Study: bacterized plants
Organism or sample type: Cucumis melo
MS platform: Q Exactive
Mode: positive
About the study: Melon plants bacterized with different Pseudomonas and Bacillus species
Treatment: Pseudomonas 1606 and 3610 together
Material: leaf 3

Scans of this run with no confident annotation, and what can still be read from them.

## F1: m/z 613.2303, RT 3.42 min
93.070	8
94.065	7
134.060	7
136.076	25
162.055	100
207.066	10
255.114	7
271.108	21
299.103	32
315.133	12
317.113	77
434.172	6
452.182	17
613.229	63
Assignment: Fragments with one fitting formula: 136.076 C8H10NO+, 94.065 C6H8N+, 93.070 C7H9+. Possible markers: 136.076 (tyrosine immonium).

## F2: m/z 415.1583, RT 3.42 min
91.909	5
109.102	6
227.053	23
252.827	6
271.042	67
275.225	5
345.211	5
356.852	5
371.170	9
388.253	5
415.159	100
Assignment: C17H28NaO10+; most likely C17H28O10 as [M+Na]+. No structure assigned.
Assigned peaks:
  109.102 C8H13+
  227.053 C8H12NaO6+
  271.042 C9H12NaO8+
  415.159 C17H28NaO10+ precursor
Possible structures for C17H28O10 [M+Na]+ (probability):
  CCCCCCCC(=O)OC1OC(COC(=O)CC(=O)O)C(O)C(O)C1O (in silico), p=0.19
  none of these, p=0.81

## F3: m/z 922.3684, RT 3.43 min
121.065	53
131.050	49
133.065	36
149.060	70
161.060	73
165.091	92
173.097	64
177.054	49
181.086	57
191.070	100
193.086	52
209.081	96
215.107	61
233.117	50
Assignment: Fragments with one fitting formula: 121.065 C8H9O+.

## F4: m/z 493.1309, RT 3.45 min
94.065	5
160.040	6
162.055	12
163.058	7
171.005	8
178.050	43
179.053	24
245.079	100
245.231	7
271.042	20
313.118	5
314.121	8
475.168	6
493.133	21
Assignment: Tentative composition C21H26NaO12+. This ion alone may not settle the call.
Assigned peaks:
  245.079 C12H14NaO4+
  271.042 C9H12NaO8+
  493.133 C21H26NaO12+ precursor

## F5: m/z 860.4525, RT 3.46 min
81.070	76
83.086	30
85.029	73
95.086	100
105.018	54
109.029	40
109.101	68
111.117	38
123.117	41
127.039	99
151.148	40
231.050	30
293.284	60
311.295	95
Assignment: Fragments with one fitting formula: 151.148 C11H19+, 127.039 C6H7O3+, 123.117 C9H15+, 111.117 C8H15+, 109.101 C8H13+, 109.029 C6H5O2+, 105.018 C3H5O4+, 95.086 C7H11+, 85.029 C4H5O2+, 83.086 C6H11+, 81.070 C6H9+.

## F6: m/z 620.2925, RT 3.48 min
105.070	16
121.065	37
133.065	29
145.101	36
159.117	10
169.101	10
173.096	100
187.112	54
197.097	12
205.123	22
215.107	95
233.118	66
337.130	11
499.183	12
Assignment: Candidate ion formulas, none certain: C28H46NO14+ 0.85. If right, neutral C28H42O14, [M+NH4]+. If C28H46NO14+: fragment formulas: 337.130 C17H21O7+, 233.118 C14H17O3+, 215.107 C14H15O2+, 205.123 C13H17O2+, 197.097 C14H13O+, 187.112 C13H15O+, 173.096 C12H13O+, 169.101 C13H13+, 159.117 C12H15+, 145.101 C11H13+, 133.065 C9H9O+, 121.065 C8H9O+, 105.070 C8H9+.

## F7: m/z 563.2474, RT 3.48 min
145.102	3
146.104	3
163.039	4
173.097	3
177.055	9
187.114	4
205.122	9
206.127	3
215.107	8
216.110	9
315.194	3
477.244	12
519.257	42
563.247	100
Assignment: Tentative composition C27H40NaO11+.
Assigned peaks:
  145.102 C11H13+
  163.039 C9H7O3+
  177.055 C10H9O3+
  205.122 C13H17O2+
  215.107 C14H15O2+
  315.194 C18H28NaO3+
  477.244 C24H38NaO8+ loss of C3H2O3
  519.257 C26H40NaO9+ loss of CO2
  563.247 C27H40NaO11+ precursor

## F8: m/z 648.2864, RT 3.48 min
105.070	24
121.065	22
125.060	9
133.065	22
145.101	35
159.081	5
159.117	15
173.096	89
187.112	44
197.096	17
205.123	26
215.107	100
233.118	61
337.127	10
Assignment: Candidate ion formulas, none certain: C29H46NO15+ 0.74. If right, neutral C29H42O15, [M+NH4]+. If C29H46NO15+: fragment formulas: 337.127 C17H21O7+, 233.118 C14H17O3+, 215.107 C14H15O2+, 205.123 C13H17O2+, 197.096 C14H13O+, 187.112 C13H15O+, 173.096 C12H13O+, 159.117 C12H15+, 159.081 C11H11O+, 145.101 C11H13+, 133.065 C9H9O+, 125.060 C7H9O2+, 121.065 C8H9O+, 105.070 C8H9+.

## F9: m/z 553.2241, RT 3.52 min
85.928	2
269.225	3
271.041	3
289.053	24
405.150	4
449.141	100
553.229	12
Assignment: Candidate ion formulas, none certain: C29H38NaO7S+ 0.50.

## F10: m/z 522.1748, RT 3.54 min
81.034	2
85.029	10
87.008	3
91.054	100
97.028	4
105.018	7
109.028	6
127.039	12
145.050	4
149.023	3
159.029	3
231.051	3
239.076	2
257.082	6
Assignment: Candidate ion formulas, none certain: C21H33NO12P+ 0.58; C26H29NNaO9+ 0.33. If C21H33NO12P+: peaks explained: 257.082 C15H13O4+, 145.050 C6H9O4+, 127.039 C6H7O3+, 109.028 C6H5O2+, 105.018 C3H5O4+, 97.028 C5H5O2+, 91.054 C7H7+, 85.029 C4H5O2+.

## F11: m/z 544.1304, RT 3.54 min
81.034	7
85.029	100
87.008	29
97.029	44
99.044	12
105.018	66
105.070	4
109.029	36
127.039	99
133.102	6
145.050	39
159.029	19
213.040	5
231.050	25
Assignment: Fragments with one fitting formula: 159.029 C6H7O5+, 145.050 C6H9O4+, 133.102 C10H13+, 127.039 C6H7O3+, 109.029 C6H5O2+, 105.018 C3H5O4+, 99.044 C5H7O2+, 97.029 C5H5O2+, 87.008 C3H3O3+, 85.029 C4H5O2+, 81.034 C5H5O+.

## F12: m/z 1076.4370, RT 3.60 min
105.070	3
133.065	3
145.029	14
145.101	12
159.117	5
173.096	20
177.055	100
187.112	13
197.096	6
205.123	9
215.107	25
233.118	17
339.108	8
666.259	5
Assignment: Fragments with one fitting formula: 159.117 C12H15+, 145.101 C11H13+.

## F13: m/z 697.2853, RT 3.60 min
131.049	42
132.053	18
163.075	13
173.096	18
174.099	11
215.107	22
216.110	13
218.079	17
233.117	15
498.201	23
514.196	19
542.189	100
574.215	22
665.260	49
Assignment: C36H42N4NaO9+; most likely C36H42N4O9 as [M+Na]+. No structure assigned. A better scan would help confirm this.
Assigned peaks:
  131.049 C9H7O+
  163.075 C10H11O2+
  173.096 C12H13O+
  174.099 C8H13N3Na+
  215.107 C14H15O2+
  216.110 C10H15N3NaO+
  218.079 C10H13NNaO3+
  233.117 C14H17O3+
  542.189 C28H29N3NaO7+
  574.215 C29H33N3NaO8+
  665.260 C35H38N4NaO8+ loss of CH4O

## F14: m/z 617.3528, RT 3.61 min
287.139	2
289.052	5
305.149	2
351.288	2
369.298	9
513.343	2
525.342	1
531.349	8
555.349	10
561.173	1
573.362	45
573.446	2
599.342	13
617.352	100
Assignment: C29H54NaO12+; most likely C29H54O12 as [M+Na]+. No structure assigned.
Assigned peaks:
  289.052 C9H14NaO9+
  369.298 C20H42NaO4+
  531.349 C26H52NaO9+ loss of C3H2O3
  555.349 C28H52NaO9+ loss of CH2O3
  573.362 C28H54NaO10+ loss of CO2
  599.342 C29H52NaO11+ loss of H2O
  617.352 C29H54NaO12+ precursor

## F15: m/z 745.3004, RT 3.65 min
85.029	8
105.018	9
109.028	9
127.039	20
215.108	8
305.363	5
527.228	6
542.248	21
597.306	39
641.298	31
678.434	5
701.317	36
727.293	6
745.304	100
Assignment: Fragments with one fitting formula: 127.039 C6H7O3+, 109.028 C6H5O2+, 105.018 C3H5O4+, 85.029 C4H5O2+.

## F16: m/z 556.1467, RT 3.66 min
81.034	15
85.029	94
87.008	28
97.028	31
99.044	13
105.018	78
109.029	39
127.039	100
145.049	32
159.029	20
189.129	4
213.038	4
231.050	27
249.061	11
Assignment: Candidate ion formulas, none certain: C27H26NO12+ 0.71. If right, neutral C27H22O12, [M+NH4]+. If C27H26NO12+: fragments: 249.061 C9H13O8+, 231.050 C9H11O7+, 189.129 C13H17O+, 159.029 C6H7O5+, 145.049 C6H9O4+, 127.039 C6H7O3+, 109.029 C6H5O2+, 105.018 C3H5O4+, 99.044 C5H7O2+, 97.028 C5H5O2+, 87.008 C3H3O3+, 85.029 C4H5O2+, 81.034 C5H5O+.

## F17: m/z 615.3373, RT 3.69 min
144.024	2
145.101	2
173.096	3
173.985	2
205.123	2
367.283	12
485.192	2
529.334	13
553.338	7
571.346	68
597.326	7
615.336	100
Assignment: C29H52NaO12+; most likely C29H52O12 as [M+Na]+. No structure assigned.
Assigned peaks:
  367.283 C20H40NaO4+
  529.334 C26H50NaO9+ loss of C3H2O3
  571.346 C28H52NaO10+ loss of CO2
  597.326 C29H50NaO11+ loss of H2O
  615.336 C29H52NaO12+ precursor

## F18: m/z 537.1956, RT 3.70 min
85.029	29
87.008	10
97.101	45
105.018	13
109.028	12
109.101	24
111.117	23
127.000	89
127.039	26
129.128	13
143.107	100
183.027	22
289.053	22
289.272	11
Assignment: Candidate ion formulas, none certain: C24H34NaO12+ 0.25. Fragments with one fitting formula: 143.107 C8H15O2+, 129.128 C8H17O+, 127.039 C6H7O3+, 111.117 C8H15+, 109.101 C8H13+, 105.018 C3H5O4+, 97.101 C7H13+, 87.008 C3H3O3+, 85.029 C4H5O2+.

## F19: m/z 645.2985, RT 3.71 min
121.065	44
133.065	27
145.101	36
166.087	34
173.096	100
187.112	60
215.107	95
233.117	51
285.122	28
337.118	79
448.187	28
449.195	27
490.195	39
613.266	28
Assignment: Fragments with one fitting formula: 166.087 C9H12NO2+, 145.101 C11H13+, 121.065 C8H9O+.

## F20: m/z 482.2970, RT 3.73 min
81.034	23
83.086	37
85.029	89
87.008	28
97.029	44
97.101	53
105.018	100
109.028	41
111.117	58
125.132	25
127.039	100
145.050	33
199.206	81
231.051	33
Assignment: Fragments with one fitting formula: 145.050 C6H9O4+, 127.039 C6H7O3+, 125.132 C9H17+, 111.117 C8H15+, 109.028 C6H5O2+, 105.018 C3H5O4+, 97.101 C7H13+, 97.029 C5H5O2+, 87.008 C3H3O3+, 85.029 C4H5O2+, 83.086 C6H11+, 81.034 C5H5O+.

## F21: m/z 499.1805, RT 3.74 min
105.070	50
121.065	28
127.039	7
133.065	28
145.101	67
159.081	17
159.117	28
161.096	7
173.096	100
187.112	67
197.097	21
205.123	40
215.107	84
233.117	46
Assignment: Tentative composition C23H31O12+.
Assigned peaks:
  105.070 C8H9+
  121.065 C8H9O+
  127.039 C6H7O3+
  133.065 C9H9O+
  145.101 C11H13+
  159.081 C11H11O+
  159.117 C12H15+
  161.096 C11H13O+
  173.096 C12H13O+
  187.112 C13H15O+
  197.097 C14H13O+
  205.123 C13H17O2+
  215.107 C14H15O2+
  233.117 C14H17O3+

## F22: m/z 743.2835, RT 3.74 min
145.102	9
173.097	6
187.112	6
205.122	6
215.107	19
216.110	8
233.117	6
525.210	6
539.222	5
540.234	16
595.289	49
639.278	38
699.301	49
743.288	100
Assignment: Fragments with one fitting formula: 145.102 C11H13+.

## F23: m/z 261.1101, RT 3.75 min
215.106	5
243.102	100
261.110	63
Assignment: Ion formula C13H18NaO4+; adduct and structure open. This ion alone may not settle the call.

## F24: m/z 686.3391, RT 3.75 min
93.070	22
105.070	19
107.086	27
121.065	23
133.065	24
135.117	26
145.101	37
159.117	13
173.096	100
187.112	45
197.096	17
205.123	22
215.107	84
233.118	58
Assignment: Candidate ion formulas, none certain: C33H52NO14+ 0.68. If right, neutral C33H48O14, [M+NH4]+. If C33H52NO14+: fragment formulas: 233.118 C14H17O3+, 215.107 C14H15O2+, 205.123 C13H17O2+, 197.096 C14H13O+, 187.112 C13H15O+, 173.096 C12H13O+, 159.117 C12H15+, 145.101 C11H13+, 135.117 C10H15+, 133.065 C9H9O+, 121.065 C8H9O+, 107.086 C8H11+, 105.070 C8H9+, 93.070 C7H9+.

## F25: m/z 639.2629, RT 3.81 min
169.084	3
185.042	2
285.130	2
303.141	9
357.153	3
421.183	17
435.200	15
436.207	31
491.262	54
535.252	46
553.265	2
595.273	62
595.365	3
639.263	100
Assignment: Tentative composition C29H44NaO14+.
Assigned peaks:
  169.084 C7H14NaO3+
  303.141 C12H24NaO7+
  357.153 C15H26NaO8+
  421.183 C20H30NaO8+
  436.207 C21H33NaO8+•
  595.273 C28H44NaO12+ loss of CO2
  639.263 C29H44NaO14+ precursor

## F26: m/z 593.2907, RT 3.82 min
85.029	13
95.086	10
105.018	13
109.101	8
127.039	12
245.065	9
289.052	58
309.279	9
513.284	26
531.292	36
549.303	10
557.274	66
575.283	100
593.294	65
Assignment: Fragments with one fitting formula: 127.039 C6H7O3+, 109.101 C8H13+, 105.018 C3H5O4+, 95.086 C7H11+, 85.029 C4H5O2+.

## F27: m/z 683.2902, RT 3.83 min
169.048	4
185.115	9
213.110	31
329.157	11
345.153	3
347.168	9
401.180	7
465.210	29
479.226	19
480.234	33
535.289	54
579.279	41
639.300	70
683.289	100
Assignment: Candidate ion formulas, none certain: C31H48NaO15+ 0.10. Neutral losses: CO2 to 639.300.

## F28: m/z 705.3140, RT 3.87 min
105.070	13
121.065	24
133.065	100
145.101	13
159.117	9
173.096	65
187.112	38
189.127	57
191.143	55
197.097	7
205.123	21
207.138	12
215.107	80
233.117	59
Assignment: Candidate ion formulas, none certain: C36H49O14+ 0.49. Fragments with one fitting formula: 159.117 C12H15+, 145.101 C11H13+, 121.065 C8H9O+, 105.070 C8H9+.

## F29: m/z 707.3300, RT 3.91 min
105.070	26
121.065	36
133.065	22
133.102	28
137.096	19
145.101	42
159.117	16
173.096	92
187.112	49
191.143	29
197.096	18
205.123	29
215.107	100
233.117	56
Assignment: Candidate ion formulas, none certain: C36H51O14+ 0.35. Fragments with one fitting formula: 159.117 C12H15+, 145.101 C11H13+, 137.096 C9H13O+, 133.102 C10H13+, 121.065 C8H9O+, 105.070 C8H9+.
